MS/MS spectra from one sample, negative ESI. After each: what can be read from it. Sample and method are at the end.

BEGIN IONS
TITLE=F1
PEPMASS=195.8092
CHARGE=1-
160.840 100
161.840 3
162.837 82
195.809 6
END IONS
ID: Reads as inorganic or metal-containing ion. Confidence 0.80. RT 8.2 min. CE 13.2.

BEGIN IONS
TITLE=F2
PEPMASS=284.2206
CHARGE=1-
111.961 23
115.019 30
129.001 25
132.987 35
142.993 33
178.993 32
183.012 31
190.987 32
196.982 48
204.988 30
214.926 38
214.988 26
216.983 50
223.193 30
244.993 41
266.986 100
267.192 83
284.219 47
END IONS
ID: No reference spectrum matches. No confident formula. RT 7.9 min. CE 20.

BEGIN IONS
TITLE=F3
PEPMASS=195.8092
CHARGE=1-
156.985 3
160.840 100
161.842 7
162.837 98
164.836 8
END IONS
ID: Reads as inorganic or metal-containing ion. Confidence 0.80. RT 8.3 min. CE 13.2.

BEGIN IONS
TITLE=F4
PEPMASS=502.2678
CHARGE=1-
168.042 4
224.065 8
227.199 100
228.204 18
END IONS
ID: Likely the lipid LPC 14:0 (C22H46NO7P, [M+Cl]-). Confidence 0.79. RT 8.2 min. CE 38.
Fragment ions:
- 227.199 = C14H27O2-

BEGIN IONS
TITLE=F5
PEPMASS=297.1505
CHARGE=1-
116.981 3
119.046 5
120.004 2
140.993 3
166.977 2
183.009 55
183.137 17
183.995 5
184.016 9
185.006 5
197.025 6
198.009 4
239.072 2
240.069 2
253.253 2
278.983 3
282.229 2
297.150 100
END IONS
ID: Ion C16H25O3S-, likely [M-H]- of C16H26O3S; structure open. RT 8.2 min. CE 21.

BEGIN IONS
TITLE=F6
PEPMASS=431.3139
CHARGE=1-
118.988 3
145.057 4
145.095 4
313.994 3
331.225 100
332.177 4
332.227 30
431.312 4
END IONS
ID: Ion formula probably C27H43O4-. Likely class: Steroids and steroid derivatives. Confidence 0.72. RT 8.3 min. CE 32.
Fragment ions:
- 431.312 = C27H43O4- precursor
- 331.225 = C21H31O3-
Ranked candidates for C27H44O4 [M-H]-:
- CC(C)CCC(O)C(C(=O)O)C1CCC2C3CC=C4CC(O)CCC4(C)C3CCC21C (in silico) (0.16)
- Thornasterol A, CC(C)CC(=O)CC(C)(O)C1CCC2C3CC(O)C4CC(O)CCC4(C)C3=CCC21C (0.04)
- not listed (0.80)

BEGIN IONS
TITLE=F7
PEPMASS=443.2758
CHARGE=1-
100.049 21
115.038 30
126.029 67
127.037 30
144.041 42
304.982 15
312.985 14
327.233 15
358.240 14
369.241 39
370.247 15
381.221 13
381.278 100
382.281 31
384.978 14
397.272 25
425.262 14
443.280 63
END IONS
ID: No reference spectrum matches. No confident formula. Precursor loses CH2O2 to 397.272. By mass alone: 115.038 C5H7O3-. RT 7.8 min. CE 33.

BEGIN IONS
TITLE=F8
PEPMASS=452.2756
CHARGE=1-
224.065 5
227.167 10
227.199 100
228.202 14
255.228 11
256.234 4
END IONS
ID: Likely the lipid LPC 13:0 (C21H44NO7P, [M-H]-). This scan alone may not settle the call. Confidence 0.75. RT 8.3 min. CE 34.
Fragment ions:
- 227.199 = C14H27O2-
- 227.167 = C16H21N-•

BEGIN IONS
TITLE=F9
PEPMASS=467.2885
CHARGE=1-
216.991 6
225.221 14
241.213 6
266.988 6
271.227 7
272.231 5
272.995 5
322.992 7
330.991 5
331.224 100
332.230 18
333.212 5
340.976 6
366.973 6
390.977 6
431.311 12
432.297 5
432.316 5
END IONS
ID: Ion formula probably C27H44ClO4-. Another ion of the same compound would help confirm this. Confidence 0.58. RT 8.1 min. CE 35.
Fragment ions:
- 431.311 = C27H43O4-
- 331.224 = C21H31O3-
- 225.221 = C15H29O-

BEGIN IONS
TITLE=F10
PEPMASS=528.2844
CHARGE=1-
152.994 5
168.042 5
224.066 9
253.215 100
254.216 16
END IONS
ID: Tentatively the lipid LPC 16:1 (C24H48NO7P, [M+Cl]-). Confidence 0.64. RT 8.2 min. CE 39.8.
Fragment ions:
- 253.215 = C16H29O2-

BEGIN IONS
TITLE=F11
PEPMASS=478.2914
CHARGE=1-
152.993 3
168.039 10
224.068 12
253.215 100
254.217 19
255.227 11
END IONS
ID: Ion C23H45NO7P-, likely [M-H]- of C23H46NO7P; structure open. Likely class: Glycerophospholipids. Confidence 0.79. RT 8.3 min. CE 35.8.
Fragment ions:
- 253.215 = C16H29O2-
- 224.068 = C7H15NO5P-
Ranked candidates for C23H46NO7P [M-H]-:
- CCCCCCC=CCCCCCCCC(=O)OCC(O)COP(=O)(O)OCCN(C)C (in silico) (0.13)
- not listed (0.87)

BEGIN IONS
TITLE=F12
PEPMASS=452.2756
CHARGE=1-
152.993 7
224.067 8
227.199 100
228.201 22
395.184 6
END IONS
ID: Likely the lipid LPC 13:0 (C21H44NO7P, [M-H]-). Confidence 0.77. RT 8.2 min. CE 34.
Fragment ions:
- 227.199 = C14H27O2-
- 224.067 = C7H15NO5P-

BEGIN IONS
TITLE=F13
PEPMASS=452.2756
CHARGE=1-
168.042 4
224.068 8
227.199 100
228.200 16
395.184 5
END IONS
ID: Likely the lipid LPC 13:0 (C21H44NO7P, [M-H]-). Confidence 0.78. RT 8.0 min. CE 34.
Fragment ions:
- 227.199 = C14H27O2-
- 224.068 = C7H15NO5P-

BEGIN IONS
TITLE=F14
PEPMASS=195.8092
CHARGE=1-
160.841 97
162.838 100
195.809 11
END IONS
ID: Reads as inorganic or metal-containing ion. Confidence 0.80. RT 8.0 min. CE 13.2.

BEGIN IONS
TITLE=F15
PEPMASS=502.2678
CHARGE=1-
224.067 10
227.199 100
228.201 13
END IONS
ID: Likely the lipid LPC 14:0 (C22H46NO7P, [M+Cl]-). Confidence 0.80. RT 8.0 min. CE 38.
Fragment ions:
- 227.199 = C14H27O2-

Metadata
Species: Homo sapiens
Mass spectrometer: Agilent 6550 QTOF
Study design: Case-control metabolomics of follicular fluid from women undergoing IVF, comparing women with unexplained infertility to controls whose male partners had abnormal semen parameters. Samples were analysed by HILIC and reversed-phase LC-MS/MS in positive and negative modes.
This injection: method: RPLC negative mode; material: follicular fluid; fertility status: Control; sample source: Follicular fluid
Data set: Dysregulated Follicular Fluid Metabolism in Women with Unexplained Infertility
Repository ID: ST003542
